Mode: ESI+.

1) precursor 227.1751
227.175:573[C12H23N2O2+ precursor] 209.165:283[C12H21N2O+ (loss of H2O)] 181.951:56 163.940:52 100.112:999[C6H14N+] 83.085:48[C6H11+]
ID: Tentatively 1,8-diazacyclotetradecane-2,7-dione, O=C1CCCCC(=O)NCCCCCCN1 (C12H22N2O2, [M+H]+). RT 82 s.
Structure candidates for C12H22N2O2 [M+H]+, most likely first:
- 1,8-diazacyclotetradecane-2,7-dione, O=C1CCCCC(=O)NCCCCCCN1: 61%
- none of these: 39%

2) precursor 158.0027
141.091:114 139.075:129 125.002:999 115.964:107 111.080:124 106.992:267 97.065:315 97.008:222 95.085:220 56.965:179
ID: No formula scored well. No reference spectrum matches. RT 84 s.

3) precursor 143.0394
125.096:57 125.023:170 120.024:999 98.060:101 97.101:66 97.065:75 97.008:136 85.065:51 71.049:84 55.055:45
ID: Fragments with one fitting formula: 98.060 C5H8NO+, 97.065 C6H9O+, 71.049 C4H7O+. No formula scored well. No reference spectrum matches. RT 82 s.

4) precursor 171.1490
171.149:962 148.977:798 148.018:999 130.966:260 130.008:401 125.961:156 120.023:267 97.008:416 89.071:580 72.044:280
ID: The ion is C9H19N2O+. A better scan would help confirm this. Much of the strong signal is not assigned to this ion. RT 83 s.

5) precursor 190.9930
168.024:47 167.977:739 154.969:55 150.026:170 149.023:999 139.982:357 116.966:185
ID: Reads as inorganic or metal-containing ion. RT 84 s.

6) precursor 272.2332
227.175:999[C12H23N2O2+ (loss of C2H7N)] 209.165:206[C12H21N2O+ (loss of C2H9NO)] 208.955:131 137.059:204[C8H9O2+] 123.044:425[C7H7O2+] 114.091:268[C6H12NO+] 100.112:421[C6H14N+] 95.085:163[C7H11+] 81.070:133[C6H9+] 72.081:117[C4H10N+]
ID: Ion formula probably C14H30N3O2+. A better scan would help confirm this. RT 84 s.

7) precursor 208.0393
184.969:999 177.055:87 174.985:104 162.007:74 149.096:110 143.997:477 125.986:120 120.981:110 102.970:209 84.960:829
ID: No formula scored well. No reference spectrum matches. RT 82 s.

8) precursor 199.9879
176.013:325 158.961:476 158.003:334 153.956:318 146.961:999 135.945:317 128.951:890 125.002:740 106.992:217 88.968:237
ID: Probably not a sample metabolite as such: iron adduct ion, FeC5H8N2O3+. RT 81 s.

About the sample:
Acquired on: Q Exactive
Method: C18 positive ESI Q Exactive Plus
Run type: pooled QC
Project: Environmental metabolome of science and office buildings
Keywords: built environment
